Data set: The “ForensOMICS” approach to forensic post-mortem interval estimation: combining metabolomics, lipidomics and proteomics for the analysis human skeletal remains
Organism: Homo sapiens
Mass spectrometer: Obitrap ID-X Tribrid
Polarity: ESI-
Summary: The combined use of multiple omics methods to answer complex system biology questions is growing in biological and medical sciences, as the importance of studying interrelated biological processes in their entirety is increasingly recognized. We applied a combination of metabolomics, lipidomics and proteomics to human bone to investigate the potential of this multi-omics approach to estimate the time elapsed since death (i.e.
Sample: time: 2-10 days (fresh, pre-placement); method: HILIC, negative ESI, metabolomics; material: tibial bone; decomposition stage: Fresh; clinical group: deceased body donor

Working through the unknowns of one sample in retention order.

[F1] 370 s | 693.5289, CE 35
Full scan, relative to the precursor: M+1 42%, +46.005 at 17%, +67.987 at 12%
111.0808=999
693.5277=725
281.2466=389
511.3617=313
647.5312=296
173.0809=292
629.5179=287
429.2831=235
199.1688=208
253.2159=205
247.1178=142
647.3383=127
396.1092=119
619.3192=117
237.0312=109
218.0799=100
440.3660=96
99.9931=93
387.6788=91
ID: Best ion formula, uncertain: C41H73O8-.
Assigned peaks: 111.0808: C7H11O-; 173.0809: C8H13O4-; 199.1688: C12H23O2-; 247.1178: C11H19O6-; 253.2159: C16H29O2-; 281.2466: C18H33O2-; 429.2831: C23H41O7-; 511.3617: C29H51O7-; 693.5277: C41H73O8- (precursor)

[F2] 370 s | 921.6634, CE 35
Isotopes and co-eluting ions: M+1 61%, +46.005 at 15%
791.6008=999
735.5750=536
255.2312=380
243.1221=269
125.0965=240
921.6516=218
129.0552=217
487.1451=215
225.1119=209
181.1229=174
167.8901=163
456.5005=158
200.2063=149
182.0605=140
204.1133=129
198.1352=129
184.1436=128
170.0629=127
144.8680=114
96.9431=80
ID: Formula: undetermined. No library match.

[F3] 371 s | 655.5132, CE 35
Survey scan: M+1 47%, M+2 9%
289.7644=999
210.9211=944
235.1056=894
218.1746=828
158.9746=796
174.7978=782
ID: Reads as inorganic or metal-containing ion. Confidence 0.65.

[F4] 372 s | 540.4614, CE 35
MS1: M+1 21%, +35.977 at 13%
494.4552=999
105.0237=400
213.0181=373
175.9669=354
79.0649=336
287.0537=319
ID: Best ion formula, uncertain: C32H62NO5-.

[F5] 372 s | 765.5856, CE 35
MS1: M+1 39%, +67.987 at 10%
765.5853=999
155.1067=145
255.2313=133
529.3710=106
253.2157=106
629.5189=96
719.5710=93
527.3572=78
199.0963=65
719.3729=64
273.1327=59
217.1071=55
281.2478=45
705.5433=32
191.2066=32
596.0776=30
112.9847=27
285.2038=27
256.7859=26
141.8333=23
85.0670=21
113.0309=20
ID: Best ion formula, uncertain: C45H81O9-.
Assigned peaks: 155.1067: C9H15O2-; 199.0963: C10H15O4-; 217.1071: C10H17O5-; 253.2157: C16H29O2-; 255.2313: C16H31O2-; 273.1327: C13H21O6-; 281.2478: C18H33O2-; 527.3572: C29H51O8-; 529.3710: C29H53O8-; 765.5853: C45H81O9- (precursor)

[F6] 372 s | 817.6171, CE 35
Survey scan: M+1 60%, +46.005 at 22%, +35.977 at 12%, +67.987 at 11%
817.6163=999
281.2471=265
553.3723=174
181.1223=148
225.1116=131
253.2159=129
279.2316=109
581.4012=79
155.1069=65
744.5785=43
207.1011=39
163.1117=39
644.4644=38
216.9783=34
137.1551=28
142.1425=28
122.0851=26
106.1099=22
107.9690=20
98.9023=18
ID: Best ion formula, uncertain: C49H85O9-.
Assigned peaks: 155.1069: C9H15O2-; 163.1117: C11H15O-; 181.1223: C11H17O2-; 207.1011: C12H15O3-; 225.1116: C12H17O4-; 253.2159: C16H29O2-; 279.2316: C18H31O2-; 281.2471: C18H33O2-; 553.3723: C31H53O8-; 581.4012: C33H57O8-; 817.6163: C49H85O9- (precursor)

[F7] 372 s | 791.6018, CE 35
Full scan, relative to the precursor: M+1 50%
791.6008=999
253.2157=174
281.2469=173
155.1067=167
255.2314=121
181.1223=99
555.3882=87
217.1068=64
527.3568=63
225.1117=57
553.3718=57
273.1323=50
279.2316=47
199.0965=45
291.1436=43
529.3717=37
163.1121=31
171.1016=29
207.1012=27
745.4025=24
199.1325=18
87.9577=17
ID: Best ion formula, uncertain: C47H83O9-. Confidence 0.90.
Assigned peaks: 155.1067: C9H15O2-; 163.1121: C11H15O-; 171.1016: C9H15O3-; 181.1223: C11H17O2-; 199.0965: C10H15O4-; 199.1325: C11H19O3-; 207.1012: C12H15O3-; 217.1068: C10H17O5-; 225.1117: C12H17O4-; 253.2157: C16H29O2-; 255.2314: C16H31O2-; 273.1323: C13H21O6-; 279.2316: C18H31O2-; 281.2469: C18H33O2-; 291.1436: C13H23O7-; 527.3568: C29H51O8-; 529.3717: C29H53O8-; 553.3718: C31H53O8-; 555.3882: C31H55O8-; 791.6008: C47H83O9- (precursor)

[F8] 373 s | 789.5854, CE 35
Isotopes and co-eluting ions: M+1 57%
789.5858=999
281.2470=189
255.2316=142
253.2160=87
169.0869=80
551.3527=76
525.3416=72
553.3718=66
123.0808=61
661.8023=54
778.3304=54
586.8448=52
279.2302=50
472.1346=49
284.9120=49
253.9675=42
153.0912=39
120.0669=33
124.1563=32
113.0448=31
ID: Formula: undetermined. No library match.

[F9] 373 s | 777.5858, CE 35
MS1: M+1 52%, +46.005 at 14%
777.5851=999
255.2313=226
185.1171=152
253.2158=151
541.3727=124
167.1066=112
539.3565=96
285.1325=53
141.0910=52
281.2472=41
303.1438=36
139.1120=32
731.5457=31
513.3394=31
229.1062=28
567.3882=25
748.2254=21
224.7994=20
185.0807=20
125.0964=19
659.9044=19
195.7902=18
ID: Best ion formula, uncertain: C46H81O9-.
Assigned peaks: 125.0964: C8H13O-; 139.1120: C9H15O-; 141.0910: C8H13O2-; 167.1066: C10H15O2-; 185.0807: C9H13O4-; 185.1171: C10H17O3-; 229.1062: C11H17O5-; 253.2158: C16H29O2-; 255.2313: C16H31O2-; 281.2472: C18H33O2-; 285.1325: C14H21O6-; 303.1438: C14H23O7-; 513.3394: C28H49O8-; 539.3565: C30H51O8-; 541.3727: C30H53O8-; 567.3882: C32H55O8-; 777.5851: C46H81O9- (precursor)

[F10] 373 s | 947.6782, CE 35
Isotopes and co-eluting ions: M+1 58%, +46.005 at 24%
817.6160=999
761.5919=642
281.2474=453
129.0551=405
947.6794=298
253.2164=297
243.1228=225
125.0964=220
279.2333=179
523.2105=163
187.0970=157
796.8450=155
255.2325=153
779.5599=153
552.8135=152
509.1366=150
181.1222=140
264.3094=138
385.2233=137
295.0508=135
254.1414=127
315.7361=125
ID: Formula: undetermined. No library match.

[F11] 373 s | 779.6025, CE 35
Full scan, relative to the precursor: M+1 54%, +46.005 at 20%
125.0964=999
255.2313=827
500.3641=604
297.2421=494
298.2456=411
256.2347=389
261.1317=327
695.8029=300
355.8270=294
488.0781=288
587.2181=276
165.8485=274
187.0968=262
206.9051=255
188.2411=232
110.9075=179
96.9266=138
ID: Ion formula C46H83O9-; adduct and structure open. A better scan would help confirm this. Much of the strong signal is not assigned to this ion.

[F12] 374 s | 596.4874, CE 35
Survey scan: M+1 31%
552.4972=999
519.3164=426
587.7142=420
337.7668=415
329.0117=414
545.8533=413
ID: Best ion formula, uncertain: C35H66NO6-. Much of the strong signal is not assigned to this ion.

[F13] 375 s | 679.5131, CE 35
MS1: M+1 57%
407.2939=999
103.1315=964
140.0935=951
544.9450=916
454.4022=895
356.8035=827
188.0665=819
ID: Ion formula C40H71O8-; adduct and structure open. A better scan would help confirm this. Much of the strong signal is not assigned to this ion.

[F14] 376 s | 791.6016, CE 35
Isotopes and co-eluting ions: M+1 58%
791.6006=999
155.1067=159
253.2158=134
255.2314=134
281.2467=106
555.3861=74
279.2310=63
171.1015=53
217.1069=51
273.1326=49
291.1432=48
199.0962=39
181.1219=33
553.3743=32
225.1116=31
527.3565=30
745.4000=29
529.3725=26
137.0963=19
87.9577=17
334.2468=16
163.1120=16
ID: Best ion formula, uncertain: C47H83O9-. Confidence 0.90.
Assigned peaks: 137.0963: C9H13O-; 155.1067: C9H15O2-; 163.1120: C11H15O-; 171.1015: C9H15O3-; 181.1219: C11H17O2-; 199.0962: C10H15O4-; 217.1069: C10H17O5-; 225.1116: C12H17O4-; 253.2158: C16H29O2-; 255.2314: C16H31O2-; 273.1326: C13H21O6-; 279.2310: C18H31O2-; 281.2467: C18H33O2-; 291.1432: C13H23O7-; 527.3565: C29H51O8-; 529.3725: C29H53O8-; 555.3861: C31H55O8-; 791.6006: C47H83O9- (precursor)

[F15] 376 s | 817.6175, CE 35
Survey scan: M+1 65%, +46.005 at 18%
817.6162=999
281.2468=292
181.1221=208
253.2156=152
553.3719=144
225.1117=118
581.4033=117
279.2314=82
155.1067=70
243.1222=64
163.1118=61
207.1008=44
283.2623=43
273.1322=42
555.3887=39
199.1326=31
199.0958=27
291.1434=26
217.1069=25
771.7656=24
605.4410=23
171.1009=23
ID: Best ion formula, uncertain: C49H85O9-.
Assigned peaks: 155.1067: C9H15O2-; 163.1118: C11H15O-; 171.1009: C9H15O3-; 181.1221: C11H17O2-; 199.0958: C10H15O4-; 199.1326: C11H19O3-; 207.1008: C12H15O3-; 217.1069: C10H17O5-; 225.1117: C12H17O4-; 243.1222: C12H19O5-; 253.2156: C16H29O2-; 273.1322: C13H21O6-; 279.2314: C18H31O2-; 281.2468: C18H33O2-; 283.2623: C18H35O2-; 291.1434: C13H23O7-; 553.3719: C31H53O8-; 555.3887: C31H55O8-; 581.4033: C33H57O8-; 817.6162: C49H85O9- (precursor)

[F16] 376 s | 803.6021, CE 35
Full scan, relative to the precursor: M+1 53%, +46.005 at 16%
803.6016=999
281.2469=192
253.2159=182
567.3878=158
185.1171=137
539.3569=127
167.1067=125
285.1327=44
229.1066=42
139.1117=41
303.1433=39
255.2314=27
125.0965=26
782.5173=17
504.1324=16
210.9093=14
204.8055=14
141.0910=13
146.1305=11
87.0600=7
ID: Best ion formula, uncertain: C48H83O9-.
Assigned peaks: 125.0965: C8H13O-; 139.1117: C9H15O-; 141.0910: C8H13O2-; 167.1067: C10H15O2-; 185.1171: C10H17O3-; 229.1066: C11H17O5-; 253.2159: C16H29O2-; 255.2314: C16H31O2-; 281.2469: C18H33O2-; 285.1327: C14H21O6-; 303.1433: C14H23O7-; 539.3569: C30H51O8-; 567.3878: C32H55O8-; 803.6016: C48H83O9- (precursor)

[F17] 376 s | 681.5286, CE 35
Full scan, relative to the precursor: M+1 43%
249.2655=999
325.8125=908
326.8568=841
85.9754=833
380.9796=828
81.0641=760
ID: Reads as inorganic or metal-containing ion. Confidence 0.65.

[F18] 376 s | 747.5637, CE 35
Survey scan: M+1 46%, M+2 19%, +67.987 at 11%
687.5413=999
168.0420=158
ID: Likely the lipid PE-Cer 36:1;O2 (C38H77N2O6P, [M+CH3COO]-). Confidence 0.72.
Assigned peaks: 168.0420: C4H11NO4P-; 687.5413: C38H76N2O6P- (C2H4O2 lost)

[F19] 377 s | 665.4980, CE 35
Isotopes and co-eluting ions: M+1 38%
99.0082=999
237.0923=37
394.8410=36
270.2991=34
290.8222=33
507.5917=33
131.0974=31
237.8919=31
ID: Candidate ion formulas, none certain: C39H69O8- 0.70. If right, neutral C39H70O8, [M-H]-. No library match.

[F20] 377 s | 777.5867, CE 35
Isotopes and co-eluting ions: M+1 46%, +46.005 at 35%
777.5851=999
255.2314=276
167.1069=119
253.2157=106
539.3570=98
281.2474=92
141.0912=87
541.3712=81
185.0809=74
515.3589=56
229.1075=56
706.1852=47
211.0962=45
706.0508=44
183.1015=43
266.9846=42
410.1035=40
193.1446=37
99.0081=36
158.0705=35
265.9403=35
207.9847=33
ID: Best ion formula, uncertain: C46H81O9-.
Assigned peaks: 99.0081: C4H3O3-; 141.0912: C8H13O2-; 167.1069: C10H15O2-; 183.1015: C10H15O3-; 185.0809: C9H13O4-; 207.9847: C5H4O9-•; 211.0962: C11H15O4-; 229.1075: C11H17O5-; 253.2157: C16H29O2-; 255.2314: C16H31O2-; 281.2474: C18H33O2-; 539.3570: C30H51O8-; 541.3712: C30H53O8-; 777.5851: C46H81O9- (precursor)

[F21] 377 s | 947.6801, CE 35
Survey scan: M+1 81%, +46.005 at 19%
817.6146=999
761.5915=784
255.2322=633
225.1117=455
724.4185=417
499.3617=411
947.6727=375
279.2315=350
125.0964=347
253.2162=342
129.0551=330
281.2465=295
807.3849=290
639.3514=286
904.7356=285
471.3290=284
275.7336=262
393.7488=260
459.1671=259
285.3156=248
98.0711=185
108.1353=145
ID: Formula: undetermined. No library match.

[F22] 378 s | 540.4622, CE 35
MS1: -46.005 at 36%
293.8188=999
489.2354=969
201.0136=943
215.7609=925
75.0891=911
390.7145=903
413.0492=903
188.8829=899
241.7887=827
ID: Best ion formula, uncertain: C32H62NO5-. A better scan would help confirm this. Much of the strong signal is not assigned to this ion.
